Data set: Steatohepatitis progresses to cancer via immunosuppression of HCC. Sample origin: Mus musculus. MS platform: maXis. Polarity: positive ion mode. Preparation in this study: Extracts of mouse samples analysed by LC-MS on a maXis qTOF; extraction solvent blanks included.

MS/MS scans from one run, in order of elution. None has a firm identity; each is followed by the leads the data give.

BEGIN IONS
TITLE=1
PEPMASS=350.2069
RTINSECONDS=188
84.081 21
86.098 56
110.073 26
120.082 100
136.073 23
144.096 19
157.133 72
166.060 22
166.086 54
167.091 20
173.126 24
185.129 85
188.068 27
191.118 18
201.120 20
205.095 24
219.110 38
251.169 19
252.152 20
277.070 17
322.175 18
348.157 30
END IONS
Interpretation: Likely formula C18H27N3O4 ([M+H]+, ion C18H28N3O4+).
Peaks:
191.118: C11H15N2O+
188.068: C6H10N3O4+
185.129: C9H17N2O2+
166.086: C9H12NO2+
157.133: C8H17N2O+
120.082: C8H10N+
86.098: C5H12N+
84.081: C5H10N+
Chance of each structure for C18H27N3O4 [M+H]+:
Ala-Leu-Phe, CC(C)CC(NC(=O)C(C)N)C(=O)NC(Cc1ccccc1)C(=O)O, p=0.14
Ile-Ala-Phe, CCC(C)C(N)C(=O)NC(C)C(=O)NC(Cc1ccccc1)C(=O)O, p=0.12
Leu-Ala-Phe, CC(C)CC(N)C(=O)NC(C)C(=O)NC(Cc1ccccc1)C(=O)O, p=0.10
Ala-Ile-Phe, CCC(C)C(NC(=O)C(C)N)C(=O)NC(Cc1ccccc1)C(=O)O, p=0.09
none of these, p=0.55

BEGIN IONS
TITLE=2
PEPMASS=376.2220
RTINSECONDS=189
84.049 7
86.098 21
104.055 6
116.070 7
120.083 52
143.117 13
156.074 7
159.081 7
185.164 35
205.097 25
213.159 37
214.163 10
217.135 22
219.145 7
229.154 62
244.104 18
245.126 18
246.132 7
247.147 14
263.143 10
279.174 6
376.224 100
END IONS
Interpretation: Tentative composition C20H30N3O4+.

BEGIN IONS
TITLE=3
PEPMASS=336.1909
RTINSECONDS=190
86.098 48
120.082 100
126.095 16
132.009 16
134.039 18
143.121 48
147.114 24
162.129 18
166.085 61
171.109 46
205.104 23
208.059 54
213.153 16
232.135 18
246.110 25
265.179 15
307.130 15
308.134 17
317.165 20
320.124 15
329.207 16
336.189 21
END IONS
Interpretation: Tentative composition C17H26N3O4+.

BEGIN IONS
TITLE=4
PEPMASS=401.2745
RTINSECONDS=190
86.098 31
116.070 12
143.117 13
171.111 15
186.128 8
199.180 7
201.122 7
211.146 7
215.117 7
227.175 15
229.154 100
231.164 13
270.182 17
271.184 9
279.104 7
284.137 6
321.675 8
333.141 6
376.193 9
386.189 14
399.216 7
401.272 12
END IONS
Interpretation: Tentative composition C19H37N4O5+. A better scan would help confirm this.

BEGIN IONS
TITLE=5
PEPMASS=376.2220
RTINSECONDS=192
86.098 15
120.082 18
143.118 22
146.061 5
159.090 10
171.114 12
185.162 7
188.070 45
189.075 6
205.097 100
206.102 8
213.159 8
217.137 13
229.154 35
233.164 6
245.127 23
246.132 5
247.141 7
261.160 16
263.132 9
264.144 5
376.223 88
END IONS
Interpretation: Tentative composition C20H30N3O4+.
Peaks:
376.223: C20H30N3O4+ (precursor)
261.160: C15H21N2O2+
205.097: C11H13N2O2+
188.070: C11H10NO2+
171.114: C8H15N2O2+
146.061: C9H8NO+
143.118: C7H15N2O+

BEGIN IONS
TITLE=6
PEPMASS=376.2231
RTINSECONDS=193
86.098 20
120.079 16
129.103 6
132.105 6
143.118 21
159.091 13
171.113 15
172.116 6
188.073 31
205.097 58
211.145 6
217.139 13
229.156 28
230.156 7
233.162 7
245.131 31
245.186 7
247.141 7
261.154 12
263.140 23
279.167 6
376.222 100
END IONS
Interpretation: Likely formula C20H29N3O4 ([M+H]+, ion C20H30N3O4+).

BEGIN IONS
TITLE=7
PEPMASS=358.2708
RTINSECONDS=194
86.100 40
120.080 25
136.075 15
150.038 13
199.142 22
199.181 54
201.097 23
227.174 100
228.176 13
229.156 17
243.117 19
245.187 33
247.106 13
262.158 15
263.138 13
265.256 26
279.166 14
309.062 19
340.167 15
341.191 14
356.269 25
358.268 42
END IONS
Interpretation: Composition C18H36N3O4+; not identified further. A better scan would help confirm this.

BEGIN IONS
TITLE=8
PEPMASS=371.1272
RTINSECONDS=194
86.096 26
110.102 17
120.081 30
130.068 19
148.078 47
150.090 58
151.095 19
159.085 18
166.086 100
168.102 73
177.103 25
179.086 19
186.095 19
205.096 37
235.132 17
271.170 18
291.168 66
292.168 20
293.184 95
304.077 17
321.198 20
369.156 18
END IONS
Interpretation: Low-mass fragments fit 120.081 C8H10N+, 86.096 C5H12N+.

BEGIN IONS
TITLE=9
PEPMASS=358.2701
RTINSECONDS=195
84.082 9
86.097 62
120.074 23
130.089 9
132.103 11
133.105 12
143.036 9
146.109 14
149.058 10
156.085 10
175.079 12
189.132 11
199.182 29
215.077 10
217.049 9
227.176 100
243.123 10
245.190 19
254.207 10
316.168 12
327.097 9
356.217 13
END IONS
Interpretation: Likely formula C18H35N3O4 ([M+H]+, ion C18H36N3O4+). A better scan would help confirm this.
Peaks:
245.190: C17H25O+
227.176: C12H23N2O2+
199.182: C11H23N2O+
146.109: C11H14+•
132.103: C6H14NO2+
86.097: C5H12N+

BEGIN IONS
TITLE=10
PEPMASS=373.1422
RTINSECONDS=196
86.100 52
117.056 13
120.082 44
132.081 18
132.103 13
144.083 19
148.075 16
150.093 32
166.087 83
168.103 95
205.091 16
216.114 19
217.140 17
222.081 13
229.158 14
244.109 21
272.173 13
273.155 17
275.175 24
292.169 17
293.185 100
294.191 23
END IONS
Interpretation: Low-mass fragments fit 168.103 C9H14NO2+, 132.103 C6H14NO2+, 132.081 C9H10N+, 120.082 C8H10N+.

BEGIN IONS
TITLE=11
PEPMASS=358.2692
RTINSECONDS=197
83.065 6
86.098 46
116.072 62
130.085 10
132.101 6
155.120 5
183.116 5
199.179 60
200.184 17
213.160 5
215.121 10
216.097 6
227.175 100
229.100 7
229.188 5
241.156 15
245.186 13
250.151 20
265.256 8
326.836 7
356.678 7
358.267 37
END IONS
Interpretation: Composition C18H36N3O4+; not identified further. A better scan would help confirm this.
Peaks:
245.186: C12H25N2O3+
241.156: C12H21N2O3+
227.175: C12H23N2O2+
213.160: C11H21N2O2+
116.072: C5H10NO2+
Chance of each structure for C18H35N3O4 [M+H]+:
Leu-leu-leu, CC(C)CC(N)C(=O)NC(CC(C)C)C(=O)NC(CC(C)C)C(=O)O, p=0.12
Ile-Ile-Ile, CCC(C)C(N)C(=O)NC(C(=O)NC(C(=O)O)C(C)CC)C(C)CC, p=0.10
Leu-Ile-Ile, CCC(C)C(NC(=O)C(NC(=O)C(N)CC(C)C)C(C)CC)C(=O)O, p=0.05
Leu-Leu-Ile, CCC(C)C(NC(=O)C(CC(C)C)NC(=O)C(N)CC(C)C)C(=O)O, p=0.04
Ile-Ile-Leu, CCC(C)C(N)C(=O)NC(C(=O)NC(CC(C)C)C(=O)O)C(C)CC, p=0.03
none of these, p=0.66

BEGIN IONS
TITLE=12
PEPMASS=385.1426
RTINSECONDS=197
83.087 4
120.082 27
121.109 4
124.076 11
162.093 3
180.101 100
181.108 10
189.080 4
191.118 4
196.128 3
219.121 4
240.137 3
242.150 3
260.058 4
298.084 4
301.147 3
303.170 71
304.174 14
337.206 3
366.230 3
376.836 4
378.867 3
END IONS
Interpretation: Tentative composition C17H25N2O6S+. A better scan would help confirm this.
Peaks:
303.170: C17H23N2O3+ (loss of H2O3S)
191.118: C11H15N2O+
181.108: C7H17O5+
124.076: C7H10NO+
120.082: C8H10N+

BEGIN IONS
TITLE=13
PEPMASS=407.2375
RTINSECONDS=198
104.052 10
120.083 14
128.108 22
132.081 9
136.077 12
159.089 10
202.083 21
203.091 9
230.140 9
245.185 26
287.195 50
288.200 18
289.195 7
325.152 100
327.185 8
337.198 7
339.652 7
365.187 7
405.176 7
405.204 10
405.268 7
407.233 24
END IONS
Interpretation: Neutral losses: C6H10O5 to 245.185. Low-mass fragments fit 136.077 C8H10NO+, 132.081 C9H10N+.

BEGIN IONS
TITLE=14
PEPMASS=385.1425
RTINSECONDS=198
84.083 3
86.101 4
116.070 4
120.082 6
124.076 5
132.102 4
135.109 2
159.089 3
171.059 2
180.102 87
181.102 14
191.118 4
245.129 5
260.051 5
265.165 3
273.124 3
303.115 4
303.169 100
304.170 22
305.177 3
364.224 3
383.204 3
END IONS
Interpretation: Tentative composition C17H25N2O6S+. A better scan would help confirm this.

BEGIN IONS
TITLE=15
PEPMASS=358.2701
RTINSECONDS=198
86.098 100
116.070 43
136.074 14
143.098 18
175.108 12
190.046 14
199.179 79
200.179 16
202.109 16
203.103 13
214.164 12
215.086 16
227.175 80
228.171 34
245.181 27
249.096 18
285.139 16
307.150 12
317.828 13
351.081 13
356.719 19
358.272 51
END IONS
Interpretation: Composition C18H36N3O4+; not identified further. A better scan would help confirm this.

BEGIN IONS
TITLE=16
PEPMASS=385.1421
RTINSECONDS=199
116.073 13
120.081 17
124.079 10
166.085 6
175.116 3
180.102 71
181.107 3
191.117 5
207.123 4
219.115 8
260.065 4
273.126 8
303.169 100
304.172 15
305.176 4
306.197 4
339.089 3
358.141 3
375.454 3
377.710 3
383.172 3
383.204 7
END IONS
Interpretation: Tentative composition C17H25N2O6S+. A better scan would help confirm this.

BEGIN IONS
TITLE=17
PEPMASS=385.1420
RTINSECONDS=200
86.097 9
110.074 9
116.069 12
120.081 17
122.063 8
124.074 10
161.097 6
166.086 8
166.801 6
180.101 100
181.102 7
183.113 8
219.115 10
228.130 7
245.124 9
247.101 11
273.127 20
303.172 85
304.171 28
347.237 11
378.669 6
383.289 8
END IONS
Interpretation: Tentative composition C17H25N2O6S+. A better scan would help confirm this.

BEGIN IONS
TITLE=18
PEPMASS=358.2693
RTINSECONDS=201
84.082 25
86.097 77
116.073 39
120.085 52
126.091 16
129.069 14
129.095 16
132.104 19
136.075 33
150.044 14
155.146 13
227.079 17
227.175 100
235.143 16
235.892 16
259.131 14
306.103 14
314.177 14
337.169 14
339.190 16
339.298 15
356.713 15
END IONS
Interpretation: Composition C18H36N3O4+; not identified further. A better scan would help confirm this. Some main peaks are unassigned, so the spectrum may be mixed.

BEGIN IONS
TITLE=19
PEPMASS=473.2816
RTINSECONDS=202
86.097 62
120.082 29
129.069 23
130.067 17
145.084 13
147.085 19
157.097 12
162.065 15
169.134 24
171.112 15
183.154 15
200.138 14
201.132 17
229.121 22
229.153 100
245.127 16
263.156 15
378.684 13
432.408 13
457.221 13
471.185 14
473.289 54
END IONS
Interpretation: Low-mass fragments fit 169.134 C9H17N2O+, 120.082 C8H10N+.

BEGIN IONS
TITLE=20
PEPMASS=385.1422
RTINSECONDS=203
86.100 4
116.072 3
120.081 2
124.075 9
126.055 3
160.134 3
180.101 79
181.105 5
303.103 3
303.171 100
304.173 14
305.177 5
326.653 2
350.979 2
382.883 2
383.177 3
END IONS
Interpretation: Tentative composition C17H25N2O6S+. A better scan would help confirm this.
Peaks:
303.171: C17H23N2O3+ (loss of H2O3S)
124.075: C7H10NO+

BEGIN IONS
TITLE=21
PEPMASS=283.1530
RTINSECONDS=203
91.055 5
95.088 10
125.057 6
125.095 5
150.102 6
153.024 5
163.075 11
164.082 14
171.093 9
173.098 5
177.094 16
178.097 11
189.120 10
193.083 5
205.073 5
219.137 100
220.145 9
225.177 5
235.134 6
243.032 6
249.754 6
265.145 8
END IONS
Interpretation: Tentative composition C15H23O5+.

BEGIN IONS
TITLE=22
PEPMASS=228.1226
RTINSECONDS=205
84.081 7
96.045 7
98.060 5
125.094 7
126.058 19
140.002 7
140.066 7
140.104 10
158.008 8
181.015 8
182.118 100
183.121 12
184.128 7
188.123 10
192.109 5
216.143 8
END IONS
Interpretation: Likely formula C11H17NO4 ([M+H]+, ion C11H18NO4+). A better scan would help confirm this.
Peaks:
182.118: C10H16NO2+ (loss of CH2O2)
98.060: C5H8NO+
96.045: C5H6NO+
84.081: C5H10N+
